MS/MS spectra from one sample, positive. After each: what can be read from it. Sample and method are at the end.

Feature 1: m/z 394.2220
{379.176, 89.5},{361.203, 56.0},{361.166, 100.0},{347.150, 23.6},{343.192, 47.4},{343.155, 41.7},{333.171, 58.0} = C19H25O5+ (loss of C2H7NO),{319.155, 26.5},{315.197, 35.1},{315.160, 49.3} = C19H23O4+ (loss of C2H9NO2),{301.145, 28.4} = C18H21O4+ (loss of C3H11NO2),{297.186, 27.9} = C20H25O2+ (loss of CH7NO4),{297.150, 21.1} = C19H21O3+ (loss of C2H11NO3),{287.165, 25.7} = C18H23O3+ (loss of C3H9NO3),{273.150, 20.1},{269.155, 25.6} = C18H21O2+ (loss of C3H11NO4),{255.138, 20.8},{157.101, 20.6} = C12H13+
Annotation?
Ion formula probably C21H32NO6+. (p = 0.64). tR 7.3 min.

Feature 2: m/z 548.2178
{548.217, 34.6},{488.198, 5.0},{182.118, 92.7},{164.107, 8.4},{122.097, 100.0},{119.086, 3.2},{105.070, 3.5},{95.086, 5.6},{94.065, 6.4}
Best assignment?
Small ions: 164.107 C10H14NO+, 122.097 C8H12N+, 95.086 C7H11+, 94.065 C6H8N+. Formula candidates: C20H38NO16+ (score 0.49, explains 100%); C24H40NO9P2+ (score 0.38, explains 100%); C33H30N3O5+ (score 0.09, explains 100%). tR 7.7 min.

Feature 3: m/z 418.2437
{326.197, 5.5} = C17H28NO5+ (loss of C3H8O3),{294.170, 10.7},{238.180, 13.1} = C14H24NO2+ (loss of C6H12O6),{224.165, 100.0} = C13H22NO2+ (loss of C7H14O6),{206.154, 45.4} = C13H20NO+,{201.112, 3.6},{195.138, 4.2} = C12H19O2+,{164.107, 5.8} = C10H14NO+,{103.039, 4.8} = C4H7O3+
What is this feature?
Ion formula probably C20H36NO8+. (p = 0.74). tR 8.0 min.

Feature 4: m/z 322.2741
{322.274, 100.0} = precursor,{305.175, 5.7},{305.138, 3.7},{304.194, 2.5},{304.160, 1.8},{290.248, 13.3} = C19H32NO+ (loss of CH4O),{287.164, 5.2},{287.128, 2.2},{269.154, 2.1},{259.170, 2.0},{254.212, 2.5} = C15H28NO2+ (loss of C5H8),{252.196, 1.4} = C15H26NO2+ (loss of C5H10),{198.149, 5.6} = C11H20NO2+ (loss of C9H16),{138.128, 21.8} = C9H16N+ (loss of C11H20O2),{118.086, 1.4} = C5H12NO2+,{101.060, 2.4} = C5H9O2+,{95.086, 1.4} = C7H11+,{81.070, 1.4} = C6H9+
Annotation?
C20H36NO2+; most likely C20H35NO2 as [M+H]+. No structure assigned. (p = 0.85). tR 7.6 min.

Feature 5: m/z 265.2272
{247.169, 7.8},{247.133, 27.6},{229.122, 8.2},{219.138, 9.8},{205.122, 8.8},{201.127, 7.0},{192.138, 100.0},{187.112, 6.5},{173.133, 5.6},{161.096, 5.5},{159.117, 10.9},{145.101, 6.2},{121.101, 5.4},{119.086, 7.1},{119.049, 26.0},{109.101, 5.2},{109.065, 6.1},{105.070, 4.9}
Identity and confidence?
Small ions: 121.101 C9H13+, 119.086 C9H11+, 109.101 C8H13+, 109.065 C7H9O+. Formula candidates: C16H29N2O+ (score 0.12, explains 57%). tR 7.9 min.

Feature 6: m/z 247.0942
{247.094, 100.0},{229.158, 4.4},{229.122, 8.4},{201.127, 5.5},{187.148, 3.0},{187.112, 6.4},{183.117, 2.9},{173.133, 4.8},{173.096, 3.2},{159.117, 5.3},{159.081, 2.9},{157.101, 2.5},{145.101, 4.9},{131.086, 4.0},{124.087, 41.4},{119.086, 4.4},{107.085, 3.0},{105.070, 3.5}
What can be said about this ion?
C12H16NaO4+; most likely C12H16O4 as [M+Na]+. No structure assigned. tR 7.6 min.

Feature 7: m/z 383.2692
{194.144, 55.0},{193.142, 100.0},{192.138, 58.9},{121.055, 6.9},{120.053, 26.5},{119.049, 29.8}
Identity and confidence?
Ion formula C24H35N2O2+; adduct and structure open. Much of the strong signal is not assigned to this ion. tR 7.9 min.

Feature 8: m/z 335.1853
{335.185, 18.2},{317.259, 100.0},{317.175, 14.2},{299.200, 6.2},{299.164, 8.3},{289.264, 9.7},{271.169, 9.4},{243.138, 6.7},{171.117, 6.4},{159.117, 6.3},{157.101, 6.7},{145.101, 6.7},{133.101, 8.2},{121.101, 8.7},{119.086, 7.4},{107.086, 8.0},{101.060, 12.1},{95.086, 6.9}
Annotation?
Ion formula C19H27O5+; adduct and structure open. tR 7.6 min.

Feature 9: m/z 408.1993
{408.199, 100.0} = precursor,{391.212, 28.8},{391.174, 27.5} = C19H28NaO7+ (loss of NH3),{373.201, 43.0},{373.163, 27.1},{355.190, 29.3},{345.207, 16.8},{345.169, 23.8},{327.198, 20.0},{309.185, 14.9},{206.154, 25.6} = C13H20NO+,{192.138, 18.8} = C12H18NO+,{145.102, 11.8} = C11H13+,{133.101, 11.9} = C10H13+,{121.101, 15.2} = C9H13+,{119.086, 12.2} = C9H11+,{107.086, 14.5} = C8H11+,{95.086, 20.2} = C7H11+
Identity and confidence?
Ion formula probably C19H31NNaO7+. This ion alone may not settle the call. (p = 0.81). tR 8.0 min.

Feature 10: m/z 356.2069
{339.181, 61.6} = C18H27O6+ (loss of NH3),{339.143, 16.3},{321.206, 16.4},{321.171, 100.0},{307.155, 22.4} = C17H23O5+ (loss of CH7NO),{303.196, 17.5},{303.160, 50.0} = C18H23O4+ (loss of 2 H2O + NH3),{293.176, 39.2} = C17H25O4+ (loss of CH5NO2),{293.139, 15.7} = C16H21O5+ (loss of C2H9NO),{289.145, 20.5} = C17H21O4+ (loss of CH9NO2),{275.165, 41.0} = C17H23O3+ (loss of CH7NO3),{261.150, 26.6} = C16H21O3+ (loss of C2H9NO3),{257.155, 24.5} = C17H21O2+ (loss of CH9NO4),{247.170, 21.1} = C16H23O2+ (loss of C2H7NO4),{243.138, 19.8} = C16H19O2+ (loss of C2H11NO4),{233.153, 16.9} = C15H21O2+ (loss of C3H9NO4),{133.101, 17.0} = C10H13+,{107.086, 16.9} = C8H11+
Best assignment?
C18H30NO6+; most likely C18H26O6 as [M+NH4]+. No structure assigned. (p = 1.00). tR 7.6 min.
Ranked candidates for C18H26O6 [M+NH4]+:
COC1OC(=O)CC2C3(C)CCCC(C)(C(C)=O)C3C(O)C3OC132: 10%
none of these: 90%

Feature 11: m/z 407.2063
{407.206, 100.0} = precursor,{389.193, 41.9},{371.185, 39.7} = C22H27O5+ (loss of 2 H2O),{343.190, 37.9} = C21H27O4+ (loss of CH2O2 + H2O),{193.142, 55.7},{192.138, 89.6},{157.101, 39.2} = C12H13+,{145.101, 43.4} = C11H13+,{133.101, 45.3} = C10H13+,{123.080, 37.8} = C8H11O+,{121.101, 43.1} = C9H13+,{119.086, 48.5} = C9H11+,{109.065, 45.2} = C7H9O+,{107.086, 43.3} = C8H11+,{95.085, 41.5} = C7H11+,{93.070, 42.9} = C7H9+,{85.065, 36.7} = C5H9O+,{81.070, 43.8} = C6H9+
What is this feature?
C22H31O7+; most likely C22H30O7 as [M+H]+. No structure assigned. (p = 0.92). tR 7.9 min.

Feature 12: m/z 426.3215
{426.322, 100.0} = precursor,{409.183, 9.0},{408.311, 9.9} = C24H42NO4+ (loss of H2O),{391.213, 9.7},{391.175, 15.2},{377.158, 8.6},{373.202, 9.2},{366.300, 8.9} = C22H40NO3+ (loss of C2H4O2),{281.138, 23.1},{189.091, 8.5} = C12H13O2+,{161.096, 9.4} = C11H13O+,{137.096, 16.7} = C9H13O+,{121.101, 10.2} = C9H13+,{119.086, 8.4} = C9H11+,{109.101, 11.2} = C8H13+,{107.086, 13.0} = C8H11+,{95.086, 9.6} = C7H11+,{81.070, 8.7} = C6H9+
Annotation?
Ion formula probably C24H44NO5+. (p = 0.73). tR 7.7 min.

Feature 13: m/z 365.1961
{365.197, 90.1} = precursor,{347.187, 100.0},{329.176, 66.8} = C20H25O4+ (loss of 2 H2O),{301.181, 73.3},{287.165, 52.7} = C18H23O3+ (loss of C2H6O3),{283.170, 53.7} = C19H23O2+ (loss of CH6O4),{171.117, 53.5} = C13H15+ (loss of C7H14O6),{159.117, 59.3} = C12H15+,{157.101, 57.2} = C12H13+,{145.101, 55.5} = C11H13+,{133.101, 48.5} = C10H13+,{119.086, 58.4} = C9H11+,{109.101, 48.3} = C8H13+,{109.065, 51.6} = C7H9O+,{107.086, 61.7} = C8H11+,{95.086, 55.1} = C7H11+,{93.070, 49.6} = C7H9+,{81.070, 49.6} = C6H9+
Identity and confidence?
C20H29O6+; most likely C20H28O6 as [M+H]+. No structure assigned. (p = 0.96). tR 7.9 min.

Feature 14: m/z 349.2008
{349.201, 100.0} = precursor,{331.191, 79.5} = C20H27O4+ (loss of H2O),{331.154, 45.1},{313.180, 50.4} = C20H25O3+ (loss of 2 H2O),{285.185, 40.7} = C19H25O2+ (loss of CH2O2 + H2O),{271.170, 32.1} = C18H23O2+ (loss of C2H6O3),{159.117, 28.6} = C12H15+ (loss of C8H14O5),{157.101, 29.8} = C12H13+ (loss of C8H16O5),{151.076, 29.9} = C9H11O2+ (loss of C11H18O3),{145.101, 37.7} = C11H13+,{133.101, 33.3} = C10H13+,{121.101, 26.7} = C9H13+,{119.086, 36.7} = C9H11+,{109.065, 29.3} = C7H9O+,{107.086, 36.9} = C8H11+,{105.070, 26.8} = C8H9+,{95.086, 31.7} = C7H11+,{81.070, 29.6} = C6H9+
Which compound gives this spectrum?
C20H29O5+; most likely C20H28O5 as [M+H]+. No structure assigned. (p = 0.90). tR 8.0 min.

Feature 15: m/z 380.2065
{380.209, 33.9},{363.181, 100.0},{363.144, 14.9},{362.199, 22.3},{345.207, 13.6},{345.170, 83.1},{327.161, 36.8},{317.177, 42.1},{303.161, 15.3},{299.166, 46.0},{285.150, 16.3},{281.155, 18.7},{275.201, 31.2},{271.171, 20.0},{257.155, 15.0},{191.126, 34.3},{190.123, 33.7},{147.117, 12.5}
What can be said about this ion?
Ion formula C20H30NO6+; adduct and structure open. tR 7.2 min.

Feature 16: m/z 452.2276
{435.203, 64.0} = C23H31O8+ (loss of NH3),{417.232, 28.4},{417.189, 100.0},{399.226, 34.1} = C20H33NO7+•,{399.174, 55.9},{389.197, 45.5} = C22H29O6+ (loss of CH5NO2),{371.185, 65.0} = C22H27O5+ (loss of CH7NO3),{353.175, 37.3} = C22H25O4+ (loss of CH9NO4),{343.191, 26.0} = C21H27O4+ (loss of C2H7NO4),{311.164, 27.7} = C20H23O3+ (loss of C3H11NO5),{171.117, 31.5} = C13H15+,{157.101, 28.1} = C12H13+,{145.101, 27.4} = C11H13+,{135.080, 26.5} = C9H11O+,{133.101, 30.5} = C10H13+,{119.086, 31.4} = C9H11+,{107.086, 29.7} = C8H11+,{85.065, 27.5} = C5H9O+
Identity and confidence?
Ion formula C23H34NO8+; adduct and structure open. (p = 1.00). tR 7.4 min.

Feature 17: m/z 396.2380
{379.213, 31.6},{379.175, 94.3},{361.202, 96.9} = C21H29O5+ (loss of H2O + NH3),{361.164, 100.0},{344.977, 39.1},{343.191, 82.4} = C21H27O4+ (loss of 2 H2O + NH3),{343.154, 44.4},{333.206, 33.1} = C20H29O4+ (loss of CH5NO2),{333.170, 66.3} = C19H25O5+ (loss of C2H9NO),{325.181, 33.5} = C21H25O3+ (loss of H9NO3),{315.196, 56.1} = C20H27O3+ (loss of CH7NO3),{315.159, 58.7} = C19H23O4+ (loss of C2H11NO2),{301.144, 31.1} = C18H21O4+ (loss of C3H13NO2),{297.185, 38.6} = C20H25O2+ (loss of CH9NO4),{119.086, 37.9} = C9H11+,{107.086, 34.0} = C8H11+,{95.086, 35.9} = C7H11+,{81.070, 30.9} = C6H9+
Which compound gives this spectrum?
C21H34NO6+; most likely C21H30O6 as [M+NH4]+. No structure assigned. (p = 0.98). tR 7.8 min.

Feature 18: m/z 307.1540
{307.154, 87.2} = precursor,{289.180, 100.0},{289.144, 46.1} = C17H21O4+ (loss of H2O),{271.169, 71.5},{261.149, 40.6} = C16H21O3+ (loss of CH2O2),{243.138, 40.0} = C16H19O2+ (loss of CH2O2 + H2O),{229.123, 37.3} = C15H17O2+ (loss of C2H6O3),{201.127, 37.6} = C14H17O+ (loss of C3H6O4),{189.127, 35.9} = C13H17O+ (loss of C4H6O4),{187.112, 36.6} = C13H15O+ (loss of C4H8O4),{159.117, 36.0} = C12H15+ (loss of C5H8O5),{151.075, 60.2} = C9H11O2+ (loss of C8H12O3),{145.101, 40.8} = C11H13+ (loss of C6H10O5),{133.101, 38.8} = C10H13+ (loss of C7H10O5),{123.081, 37.4} = C8H11O+ (loss of C9H12O4),{119.086, 40.2} = C9H11+ (loss of C8H12O5),{109.065, 39.2} = C7H9O+ (loss of C10H14O4),{107.086, 40.3} = C8H11+
Annotation?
C17H23O5+; most likely C17H22O5 as [M+H]+. No structure assigned. (p = 0.78). tR 7.4 min.
Ranked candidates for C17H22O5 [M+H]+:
Tenulin, CC1CC2OC(=O)C3(C)C2C(OC3(C)O)C2(C)C(=O)C=CC12: 10%
Arnicolide A, CC(=O)OC1C2C(CC(C)C3C=CC(=O)C31C)OC(=O)C2C: 4%
none of these: 86%

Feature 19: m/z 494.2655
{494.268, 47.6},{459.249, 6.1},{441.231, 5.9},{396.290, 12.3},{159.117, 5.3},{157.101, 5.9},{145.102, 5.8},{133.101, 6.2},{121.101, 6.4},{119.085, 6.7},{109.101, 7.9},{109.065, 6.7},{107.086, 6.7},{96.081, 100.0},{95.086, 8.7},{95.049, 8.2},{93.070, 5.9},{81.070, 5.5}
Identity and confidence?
Formula candidates: C28H36N3O5+ (score 0.58, explains 86%). If right, neutral C28H35N3O5, [M+H]+. Assuming C28H36N3O5+: fragments: 159.117 C12H15+, 157.101 C12H13+, 145.102 C11H13+, 133.101 C10H13+, 121.101 C9H13+, 119.085 C9H11+, 109.101 C8H13+, 109.065 C7H9O+, 107.086 C8H11+, 96.081 C6H10N+, 95.086 C7H11+, 95.049 C6H7O+, 93.070 C7H9+, 81.070 C6H9+. tR 7.9 min.

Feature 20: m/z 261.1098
{261.111, 100.0} = precursor,{243.139, 11.6},{243.103, 9.1},{215.143, 9.4},{215.108, 5.6},{201.127, 7.6},{173.133, 6.8},{171.117, 5.5},{159.117, 7.4} = C12H15+ (loss of CH3NaO4),{159.081, 5.0} = C11H11O+ (loss of C2H7NaO3),{157.101, 5.4} = C12H13+ (loss of CH5NaO4),{145.101, 6.8} = C11H13+ (loss of C2H5NaO4),{133.101, 6.8} = C10H13+ (loss of C3H5NaO4),{119.086, 6.6} = C9H11+ (loss of C4H7NaO4),{107.086, 6.7} = C8H11+ (loss of C5H7NaO4),{105.070, 6.3} = C8H9+ (loss of C5H9NaO4),{95.049, 5.1} = C6H7O+ (loss of C7H11NaO3),{79.055, 6.8} = C6H7+ (loss of C7H11NaO4)
What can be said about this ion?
C13H18NaO4+; most likely C13H18O4 as [M+Na]+. No structure assigned. (p = 0.89). tR 7.7 min.

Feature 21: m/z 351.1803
{351.180, 100.0} = precursor,{333.206, 52.9},{333.170, 98.5} = C19H25O5+ (loss of H2O),{315.196, 61.3},{315.159, 60.7} = C19H23O4+ (loss of 2 H2O),{287.164, 67.2} = C18H23O3+ (loss of CH2O2 + H2O),{273.149, 49.6} = C17H21O3+ (loss of C2H6O3),{159.117, 54.2} = C12H15+ (loss of C7H12O6),{157.101, 47.0} = C12H13+ (loss of C7H14O6),{145.101, 52.2} = C11H13+,{123.080, 47.1} = C8H11O+,{121.101, 50.2} = C9H13+,{119.086, 52.6} = C9H11+,{109.101, 50.5} = C8H13+,{109.065, 50.0} = C7H9O+,{107.086, 58.3} = C8H11+,{105.070, 47.6} = C8H9+,{95.086, 47.7} = C7H11+
Which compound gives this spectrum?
C19H27O6+; most likely C19H26O6 as [M+H]+. No structure assigned. (p = 0.90). tR 7.4 min.

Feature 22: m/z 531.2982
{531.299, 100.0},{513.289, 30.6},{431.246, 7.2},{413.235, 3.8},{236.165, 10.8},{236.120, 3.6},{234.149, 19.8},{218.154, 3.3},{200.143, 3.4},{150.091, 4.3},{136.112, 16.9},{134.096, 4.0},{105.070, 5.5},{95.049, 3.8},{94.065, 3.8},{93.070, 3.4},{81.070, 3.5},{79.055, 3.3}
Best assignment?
Losses from the precursor: H2O to 513.289. Small ions: 150.091 C9H12NO+, 136.112 C9H14N+, 134.096 C9H12N+, 105.070 C8H9+, 95.049 C6H7O+, 94.065 C6H8N+, 93.070 C7H9+, 81.070 C6H9+, 79.055 C6H7+. Formula candidates: C29H44N2O5P+ (score 0.20, explains 96%). tR 7.2 min.

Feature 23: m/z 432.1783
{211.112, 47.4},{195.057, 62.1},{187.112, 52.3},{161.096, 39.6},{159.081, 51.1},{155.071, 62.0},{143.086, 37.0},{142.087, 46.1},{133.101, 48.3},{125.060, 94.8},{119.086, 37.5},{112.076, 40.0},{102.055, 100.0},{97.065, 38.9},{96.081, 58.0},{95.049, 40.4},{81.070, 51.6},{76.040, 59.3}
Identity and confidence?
Formula candidates: C19H31NO8P+ (score 0.76, explains 96%); C20H31ClNO7+ (score 0.10, explains 100%). Assuming C19H31NO8P+: assigned ions: 211.112 C15H15O+, 187.112 C13H15O+, 161.096 C11H13O+, 159.081 C11H11O+, 155.071 C8H11O3+, 143.086 C11H11+, 142.087 C7H12NO2+, 133.101 C10H13+, 125.060 C7H9O2+, 119.086 C9H11+, 112.076 C6H10NO+, 102.055 C4H8NO2+, 97.065 C6H9O+, 96.081 C6H10N+, 95.049 C6H7O+, 81.070 C6H9+, 76.040 C2H6NO2+. tR 8.0 min.

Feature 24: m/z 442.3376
{425.310, 10.9},{407.208, 14.4},{407.169, 11.5},{393.149, 8.0},{389.196, 14.1},{379.174, 9.1},{371.186, 7.3},{361.202, 9.0},{361.165, 7.2},{343.191, 9.2},{251.185, 7.2} = C12H27O5+ (loss of C9H21NO3),{233.175, 13.9} = C12H25O4+,{175.133, 39.0} = C9H19O3+,{145.101, 7.8} = C11H13+,{133.101, 7.2} = C10H13+,{117.091, 100.0} = C6H13O2+,{115.075, 10.6} = C6H11O2+,{107.086, 9.0} = C8H11+
Annotation?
Tentatively PPG (7), CC(O)COC(C)COC(C)COC(C)COC(C)COC(C)COC(C)CO or a related isomer (C21H44O8, [M+NH4]+). This scan alone may not settle the call. (p = 0.53). tR 7.1 min.
Ranked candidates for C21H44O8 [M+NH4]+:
PPG (7), CC(O)COC(C)COC(C)COC(C)COC(C)COC(C)COC(C)CO: 7%
OCCCOCCCOCCCOCCCOCCCOCCCOCCCO: 3%
none of these: 90%

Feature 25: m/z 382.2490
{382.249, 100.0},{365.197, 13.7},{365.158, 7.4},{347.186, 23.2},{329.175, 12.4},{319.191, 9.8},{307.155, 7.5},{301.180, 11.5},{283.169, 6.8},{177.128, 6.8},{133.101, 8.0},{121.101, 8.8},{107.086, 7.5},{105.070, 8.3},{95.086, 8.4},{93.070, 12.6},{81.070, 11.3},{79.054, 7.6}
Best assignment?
Small ions: 133.101 C10H13+, 121.101 C9H13+, 107.086 C8H11+, 105.070 C8H9+, 95.086 C7H11+, 93.070 C7H9+, 81.070 C6H9+, 79.054 C6H7+. tR 8.0 min.

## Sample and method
Source given for the study: environmental samples
Mass spectrometer: Q Exactive
Study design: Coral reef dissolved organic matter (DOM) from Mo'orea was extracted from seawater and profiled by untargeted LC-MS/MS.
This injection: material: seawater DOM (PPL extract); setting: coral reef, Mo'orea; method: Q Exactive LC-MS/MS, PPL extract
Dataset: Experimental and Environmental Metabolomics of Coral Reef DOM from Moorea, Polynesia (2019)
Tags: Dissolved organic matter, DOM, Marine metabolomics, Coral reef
